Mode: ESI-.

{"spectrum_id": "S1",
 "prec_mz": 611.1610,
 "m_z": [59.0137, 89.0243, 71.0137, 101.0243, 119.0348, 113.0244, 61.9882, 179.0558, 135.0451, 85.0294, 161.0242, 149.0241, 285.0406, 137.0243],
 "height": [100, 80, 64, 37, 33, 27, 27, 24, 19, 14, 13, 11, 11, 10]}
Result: Low-mass fragments fit 137.0243 C7H5O3-, 113.0244 C5H5O3-, 101.0243 C4H5O3-, 89.0243 C3H5O3-, 85.0294 C4H5O2-, 71.0137 C3H3O2-, 59.0137 C2H3O2-. Collision energy 27.5.

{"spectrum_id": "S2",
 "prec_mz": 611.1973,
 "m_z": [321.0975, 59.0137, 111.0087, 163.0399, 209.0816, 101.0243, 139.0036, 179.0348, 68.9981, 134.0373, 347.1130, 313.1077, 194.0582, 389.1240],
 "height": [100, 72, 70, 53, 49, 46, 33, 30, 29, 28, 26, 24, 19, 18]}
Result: Tentative composition C28H35O15-. Collision energy 27.5.
Annotated peaks: m/z 59.0137 C2H3O2-; m/z 68.9981 C3HO2-; m/z 101.0243 C4H5O3-; m/z 111.0087 C5H3O3-; m/z 134.0373 C8H6O2-•; m/z 163.0399 C9H7O3-; m/z 179.0348 C9H7O4-; m/z 194.0582 C10H10O4-•; m/z 209.0816 C11H13O4-; m/z 389.1240 C20H21O8-

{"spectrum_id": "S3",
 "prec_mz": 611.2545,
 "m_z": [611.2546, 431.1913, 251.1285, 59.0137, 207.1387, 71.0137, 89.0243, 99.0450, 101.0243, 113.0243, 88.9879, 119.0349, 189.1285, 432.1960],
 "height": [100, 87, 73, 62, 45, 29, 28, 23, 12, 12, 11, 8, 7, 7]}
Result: Likely formula C26H44O16 ([M-H]-, ion C26H43O16-). Collision energy 27.5.
Annotated peaks: m/z 59.0137 C2H3O2-; m/z 71.0137 C3H3O2-; m/z 88.9879 C2HO4-; m/z 89.0243 C3H5O3-; m/z 99.0450 C5H7O2-; m/z 101.0243 C4H5O3-; m/z 113.0243 C5H5O3-; m/z 119.0349 C4H7O4-; m/z 189.1285 C13H17O-; m/z 207.1387 C13H19O2-; m/z 251.1285 C14H19O4-; m/z 611.2546 C26H43O16- precursor

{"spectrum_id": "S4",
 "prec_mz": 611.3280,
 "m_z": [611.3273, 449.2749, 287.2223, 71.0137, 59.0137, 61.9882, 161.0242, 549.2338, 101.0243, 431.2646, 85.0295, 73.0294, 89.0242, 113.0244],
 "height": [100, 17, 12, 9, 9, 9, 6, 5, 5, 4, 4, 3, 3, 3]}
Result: Ion formula C28H51O14-; adduct and structure open. Collision energy 27.5.
Annotated peaks: m/z 59.0137 C2H3O2-; m/z 71.0137 C3H3O2-; m/z 73.0294 C3H5O2-; m/z 85.0295 C4H5O2-; m/z 89.0242 C3H5O3-; m/z 101.0243 C4H5O3-; m/z 113.0244 C5H5O3-; m/z 161.0242 C9H5O3-; m/z 431.2646 C22H39O8-; m/z 611.3273 C28H51O14- precursor

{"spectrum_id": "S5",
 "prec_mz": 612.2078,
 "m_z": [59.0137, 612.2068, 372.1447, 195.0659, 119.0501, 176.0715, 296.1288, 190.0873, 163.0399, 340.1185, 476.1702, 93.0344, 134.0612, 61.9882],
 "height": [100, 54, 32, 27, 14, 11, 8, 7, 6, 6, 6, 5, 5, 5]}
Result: Low-mass fragments fit 119.0501 C8H7O-, 93.0344 C6H5O-, 59.0137 C2H3O2-. Collision energy 27.5.

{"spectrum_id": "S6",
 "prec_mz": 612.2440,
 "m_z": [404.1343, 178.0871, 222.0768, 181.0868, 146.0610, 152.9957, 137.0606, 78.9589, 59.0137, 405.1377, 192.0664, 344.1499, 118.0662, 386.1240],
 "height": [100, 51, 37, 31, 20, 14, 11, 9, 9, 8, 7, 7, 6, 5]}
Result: Low-mass fragments fit 146.0610 C9H8NO-, 118.0662 C8H8N-, 59.0137 C2H3O2-. Collision energy 27.5.

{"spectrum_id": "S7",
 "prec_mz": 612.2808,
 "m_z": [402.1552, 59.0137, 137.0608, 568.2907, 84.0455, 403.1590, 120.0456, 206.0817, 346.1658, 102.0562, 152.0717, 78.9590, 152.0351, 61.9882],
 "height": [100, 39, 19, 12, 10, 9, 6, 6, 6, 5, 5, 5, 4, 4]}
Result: Precursor loses CO2 to 568.2907. Low-mass fragments fit 152.0717 C8H10NO2-, 102.0562 C4H8NO2-, 84.0455 C4H6NO-, 59.0137 C2H3O2-. Collision energy 27.5.

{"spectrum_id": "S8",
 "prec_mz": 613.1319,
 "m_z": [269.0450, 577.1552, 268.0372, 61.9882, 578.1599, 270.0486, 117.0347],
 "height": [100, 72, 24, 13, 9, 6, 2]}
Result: Ion formula C27H30ClO14-; adduct and structure open. Collision energy 27.5.

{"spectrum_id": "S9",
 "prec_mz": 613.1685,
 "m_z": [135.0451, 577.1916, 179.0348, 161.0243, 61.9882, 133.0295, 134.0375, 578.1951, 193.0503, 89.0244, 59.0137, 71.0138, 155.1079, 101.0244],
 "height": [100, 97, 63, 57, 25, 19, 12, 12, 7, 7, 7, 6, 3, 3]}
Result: Tentative composition C28H34ClO13-. Collision energy 27.5.
Annotated peaks: m/z 59.0137 C2H3O2-; m/z 71.0138 C3H3O2-; m/z 89.0244 C3H5O3-; m/z 133.0295 C8H5O2-; m/z 134.0375 C8H6O2-•; m/z 135.0451 C8H7O2-; m/z 161.0243 C9H5O3-; m/z 179.0348 C9H7O4-; m/z 193.0503 C10H9O4-

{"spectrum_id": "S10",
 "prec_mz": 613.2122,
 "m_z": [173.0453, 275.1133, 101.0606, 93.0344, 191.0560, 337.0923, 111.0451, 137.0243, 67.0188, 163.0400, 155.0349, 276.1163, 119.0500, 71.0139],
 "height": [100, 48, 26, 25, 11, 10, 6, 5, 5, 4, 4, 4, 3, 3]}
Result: Low-mass fragments fit 137.0243 C7H5O3-, 111.0451 C6H7O2-, 101.0606 C5H9O2-, 93.0344 C6H5O-. Collision energy 27.5.

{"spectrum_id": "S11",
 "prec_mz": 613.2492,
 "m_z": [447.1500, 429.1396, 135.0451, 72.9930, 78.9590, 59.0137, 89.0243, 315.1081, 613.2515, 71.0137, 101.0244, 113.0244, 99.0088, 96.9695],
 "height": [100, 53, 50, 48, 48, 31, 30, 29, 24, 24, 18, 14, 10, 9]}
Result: Low-mass fragments fit 113.0244 C5H5O3-, 101.0244 C4H5O3-, 99.0088 C4H3O3-, 89.0243 C3H5O3-, 72.9930 C2HO3-, 71.0137 C3H3O2-, 59.0137 C2H3O2-. Collision energy 27.5.

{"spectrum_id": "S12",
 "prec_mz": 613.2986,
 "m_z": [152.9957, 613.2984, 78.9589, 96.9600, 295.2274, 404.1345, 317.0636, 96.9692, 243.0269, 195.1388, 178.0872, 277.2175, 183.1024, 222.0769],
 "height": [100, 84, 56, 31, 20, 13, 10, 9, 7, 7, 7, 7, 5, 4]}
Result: Tentative composition C27H50O13P-. Collision energy 27.5.
Annotated peaks: m/z 78.9589 O3P-; m/z 96.9692 H2O4P-; m/z 152.9957 C3H6O5P-; m/z 183.1024 C10H15O3-; m/z 195.1388 C12H19O2-; m/z 277.2175 C18H29O2-; m/z 613.2984 C27H50O13P- precursor

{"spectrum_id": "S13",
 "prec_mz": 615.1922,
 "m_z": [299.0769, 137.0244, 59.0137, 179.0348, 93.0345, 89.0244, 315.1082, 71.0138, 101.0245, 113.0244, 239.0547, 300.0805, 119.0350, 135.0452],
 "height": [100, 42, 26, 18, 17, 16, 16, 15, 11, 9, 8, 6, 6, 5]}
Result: Ion formula C27H35O16-; adduct and structure open. Collision energy 27.5.
Annotated peaks: m/z 59.0137 C2H3O2-; m/z 71.0138 C3H3O2-; m/z 89.0244 C3H5O3-; m/z 93.0345 C6H5O-; m/z 101.0245 C4H5O3-; m/z 113.0244 C5H5O3-; m/z 119.0350 C4H7O4-; m/z 135.0452 C8H7O2-; m/z 137.0244 C7H5O3-; m/z 179.0348 C9H7O4-

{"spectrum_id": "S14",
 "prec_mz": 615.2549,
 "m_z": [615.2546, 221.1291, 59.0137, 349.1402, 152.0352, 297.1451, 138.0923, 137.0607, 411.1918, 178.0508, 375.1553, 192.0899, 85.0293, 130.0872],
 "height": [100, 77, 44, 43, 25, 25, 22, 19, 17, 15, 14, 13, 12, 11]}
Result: Low-mass fragments fit 152.0352 C7H6NO3-, 85.0293 C4H5O2-, 59.0137 C2H3O2-. Collision energy 27.5.

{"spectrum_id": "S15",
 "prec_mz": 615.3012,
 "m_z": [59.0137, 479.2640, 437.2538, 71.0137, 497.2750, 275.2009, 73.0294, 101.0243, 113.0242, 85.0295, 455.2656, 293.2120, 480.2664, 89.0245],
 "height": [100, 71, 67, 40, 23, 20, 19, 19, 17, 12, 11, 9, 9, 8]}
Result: Tentative composition C30H47O13-. Collision energy 27.5.
Annotated peaks: m/z 59.0137 C2H3O2-; m/z 71.0137 C3H3O2-; m/z 73.0294 C3H5O2-; m/z 85.0295 C4H5O2-; m/z 89.0245 C3H5O3-; m/z 101.0243 C4H5O3-; m/z 113.0242 C5H5O3-; m/z 293.2120 C18H29O3-; m/z 455.2656 C24H39O8-

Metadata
Source given for the study: Osmanthus fragrans
Acquired on: Q Exactive
Data set: Reference metabolome of Osmanthus fragrans, several tissues, redundant spectra removed
